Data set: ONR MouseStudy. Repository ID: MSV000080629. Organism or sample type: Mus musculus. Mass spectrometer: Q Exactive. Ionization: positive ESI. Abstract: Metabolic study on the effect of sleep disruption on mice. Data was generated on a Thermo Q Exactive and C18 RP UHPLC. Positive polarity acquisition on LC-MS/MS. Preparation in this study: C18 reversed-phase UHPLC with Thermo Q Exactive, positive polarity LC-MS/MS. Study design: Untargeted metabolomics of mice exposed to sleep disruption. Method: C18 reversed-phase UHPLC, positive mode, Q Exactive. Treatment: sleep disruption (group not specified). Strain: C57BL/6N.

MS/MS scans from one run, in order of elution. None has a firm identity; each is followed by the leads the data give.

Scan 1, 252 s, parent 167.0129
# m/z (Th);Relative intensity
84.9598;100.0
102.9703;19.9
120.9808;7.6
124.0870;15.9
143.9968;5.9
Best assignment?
Likely inorganic or metal-containing ion. (p = 0.80)

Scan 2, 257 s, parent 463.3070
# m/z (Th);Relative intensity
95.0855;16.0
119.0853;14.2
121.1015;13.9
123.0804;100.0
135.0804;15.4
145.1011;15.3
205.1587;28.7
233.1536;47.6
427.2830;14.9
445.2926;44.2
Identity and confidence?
Ion formula probably C27H43O6+. This ion alone may not settle the call. (p = 0.56).
Peak formulas, by exact mass: m/z 95.0855 C7H11+; m/z 119.0853 C9H11+; m/z 121.1015 C9H13+; m/z 123.0804 C8H11O+; m/z 135.0804 C9H11O+; m/z 145.1011 C11H13+; m/z 205.1587 C14H21O+; m/z 233.1536 C15H21O2+; m/z 427.2830 C27H39O4+; m/z 445.2926 C27H41O5+

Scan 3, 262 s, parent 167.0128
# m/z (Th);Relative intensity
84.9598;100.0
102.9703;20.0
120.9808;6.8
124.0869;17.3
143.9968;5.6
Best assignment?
Likely inorganic or metal-containing ion. (p = 0.80)

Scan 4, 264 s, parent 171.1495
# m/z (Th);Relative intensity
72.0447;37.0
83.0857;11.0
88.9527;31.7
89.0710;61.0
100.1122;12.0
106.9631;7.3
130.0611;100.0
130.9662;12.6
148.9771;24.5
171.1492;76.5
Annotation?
Ion C9H19N2O+, likely [M+H]+ of C9H18N2O; structure open.

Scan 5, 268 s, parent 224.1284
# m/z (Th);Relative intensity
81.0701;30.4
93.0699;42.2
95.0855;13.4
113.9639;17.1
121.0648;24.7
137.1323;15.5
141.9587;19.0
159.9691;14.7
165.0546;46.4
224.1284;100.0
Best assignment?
Ion formula probably C12H18NO3+. (p = 0.79).
Peak formulas, by exact mass: m/z 81.0701 C6H9+; m/z 93.0699 C7H9+; m/z 95.0855 C7H11+; m/z 121.0648 C8H9O+; m/z 137.1323 C10H17+; m/z 165.0546 C9H9O3+; m/z 224.1284 precursor

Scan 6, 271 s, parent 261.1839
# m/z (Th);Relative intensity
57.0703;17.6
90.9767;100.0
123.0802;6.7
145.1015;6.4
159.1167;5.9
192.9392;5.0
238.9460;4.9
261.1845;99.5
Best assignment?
Ion formula probably C17H25O2+.

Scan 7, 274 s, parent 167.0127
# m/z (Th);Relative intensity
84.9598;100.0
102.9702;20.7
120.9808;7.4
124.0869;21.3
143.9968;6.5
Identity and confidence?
Probably not a sample metabolite as such: calcium adduct ion, CaC5H7N2O2+. (p = 0.89)

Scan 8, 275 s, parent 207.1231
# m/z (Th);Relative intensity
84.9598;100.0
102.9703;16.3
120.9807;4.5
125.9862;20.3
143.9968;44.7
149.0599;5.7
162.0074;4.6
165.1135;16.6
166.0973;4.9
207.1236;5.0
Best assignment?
Ion formula probably C10H15N4O+. This spectrum alone may not be enough to confirm it. Some main peaks are unassigned, so the spectrum may be mixed.

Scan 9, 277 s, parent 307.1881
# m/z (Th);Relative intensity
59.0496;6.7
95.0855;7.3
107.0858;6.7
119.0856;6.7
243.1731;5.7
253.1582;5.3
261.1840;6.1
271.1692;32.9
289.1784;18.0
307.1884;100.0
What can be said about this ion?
Ion formula probably C18H27O4+. (p = 0.64).
Peak formulas, by exact mass: m/z 59.0496 C3H7O+; m/z 95.0855 C7H11+; m/z 107.0858 C8H11+; m/z 119.0856 C9H11+; m/z 243.1731 C17H23O+; m/z 253.1582 C18H21O+; m/z 261.1840 C17H25O2+; m/z 271.1692 C18H23O2+; m/z 289.1784 C18H25O3+; m/z 307.1884 precursor

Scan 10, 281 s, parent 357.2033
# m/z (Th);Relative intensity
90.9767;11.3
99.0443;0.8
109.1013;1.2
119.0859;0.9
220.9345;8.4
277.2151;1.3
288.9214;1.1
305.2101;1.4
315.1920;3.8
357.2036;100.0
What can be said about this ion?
Ion formula probably C20H30NaO4+. This ion alone may not settle the call.

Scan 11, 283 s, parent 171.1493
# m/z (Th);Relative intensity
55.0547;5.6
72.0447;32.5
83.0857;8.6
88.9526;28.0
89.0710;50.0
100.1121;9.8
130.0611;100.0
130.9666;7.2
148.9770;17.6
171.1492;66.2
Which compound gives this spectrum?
Ion C9H19N2O+, likely [M+H]+ of C9H18N2O; structure open.

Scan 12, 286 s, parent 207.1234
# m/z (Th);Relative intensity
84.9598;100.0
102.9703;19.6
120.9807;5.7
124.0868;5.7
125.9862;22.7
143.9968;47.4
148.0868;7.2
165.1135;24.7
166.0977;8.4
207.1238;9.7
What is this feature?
Composition C10H15N4O+; not identified further. This ion alone may not settle the call. Some main peaks are unassigned, so the spectrum may be mixed.

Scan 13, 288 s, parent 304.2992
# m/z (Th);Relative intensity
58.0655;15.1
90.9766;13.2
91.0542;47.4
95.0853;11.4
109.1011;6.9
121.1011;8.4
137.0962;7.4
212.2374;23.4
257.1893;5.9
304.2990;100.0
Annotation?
Likely Benzododecinium, CCCCCCCCCCCC[N+](C)(C)Cc1ccccc1 or a close isomer (C21H38N, [M]+). Likely class: Benzene and substituted derivatives. This scan alone may not settle the call. (p = 0.89).
Peak formulas, by exact mass: m/z 58.0655 C3H8N+; m/z 91.0542 C7H7+; m/z 95.0853 C7H11+; m/z 109.1011 C8H13+; m/z 121.1011 C9H13+; m/z 212.2374 C14H30N+; m/z 304.2990 precursor
Candidates for C21H38N [M]+, with the chance of each: Benzododecinium, CCCCCCCCCCCC[N+](C)(C)Cc1ccccc1, p=89%; none of these, p=11%

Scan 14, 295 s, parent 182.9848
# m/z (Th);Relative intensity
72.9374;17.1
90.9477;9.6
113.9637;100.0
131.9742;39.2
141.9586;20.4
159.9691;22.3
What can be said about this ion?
Likely inorganic or metal-containing ion. (p = 0.80)

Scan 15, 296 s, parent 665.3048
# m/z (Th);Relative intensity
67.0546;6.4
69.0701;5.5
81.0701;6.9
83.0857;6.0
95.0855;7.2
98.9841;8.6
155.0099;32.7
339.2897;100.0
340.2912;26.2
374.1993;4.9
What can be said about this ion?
Small ions: 95.0855 C7H11+, 83.0857 C6H11+, 81.0701 C6H9+, 69.0701 C5H9+, 67.0546 C5H7+.

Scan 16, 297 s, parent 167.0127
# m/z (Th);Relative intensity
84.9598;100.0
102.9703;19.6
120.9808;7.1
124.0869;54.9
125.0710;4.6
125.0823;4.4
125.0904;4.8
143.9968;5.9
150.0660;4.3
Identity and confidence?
Probably not a sample metabolite as such: calcium adduct ion, CaC5H7N2O2+. (p = 0.89)

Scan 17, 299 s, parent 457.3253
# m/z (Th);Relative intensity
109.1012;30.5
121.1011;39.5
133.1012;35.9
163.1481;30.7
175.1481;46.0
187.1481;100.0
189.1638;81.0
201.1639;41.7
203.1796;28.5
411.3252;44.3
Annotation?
Small ions: 163.1481 C12H19+, 133.1012 C10H13+, 121.1011 C9H13+, 109.1012 C8H13+.

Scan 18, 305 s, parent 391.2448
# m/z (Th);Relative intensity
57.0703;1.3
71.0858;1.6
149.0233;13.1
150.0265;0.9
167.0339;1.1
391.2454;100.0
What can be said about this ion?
Ion C21H36NaO5+, likely [M+Na]+ of C21H36O5; structure open. This scan alone may not settle the call. (p = 0.84).
Peak formulas, by exact mass: m/z 57.0703 C4H9+; m/z 71.0858 C5H11+; m/z 149.0233 C8H5O3+; m/z 167.0339 C8H7O4+; m/z 391.2454 precursor

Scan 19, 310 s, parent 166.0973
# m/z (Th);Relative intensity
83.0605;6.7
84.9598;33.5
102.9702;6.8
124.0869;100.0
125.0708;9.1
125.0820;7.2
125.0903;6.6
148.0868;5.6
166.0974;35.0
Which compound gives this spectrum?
Ion C8H12N3O+, likely [M+H]+ of C8H11N3O; structure open. (p = 0.87).
Peak formulas, by exact mass: m/z 83.0605 C4H7N2+; m/z 124.0869 C6H10N3+; m/z 125.0708 C6H9N2O+; m/z 148.0868 C8H10N3+; m/z 166.0974 precursor
Candidates for C8H11N3O [M+H]+, with the chance of each: N-(2,4-diaminophenyl)acetamide, CC(=O)Nc1ccc(N)cc1N, p=8%; CC(=O)Nc1cnc(C)nc1C (in silico), p=5%; N-(2,5-dimethylpyrimidin-4-yl)acetamide, CC(=O)Nc1nc(C)ncc1C (in silico), p=3%; none of these, p=84%
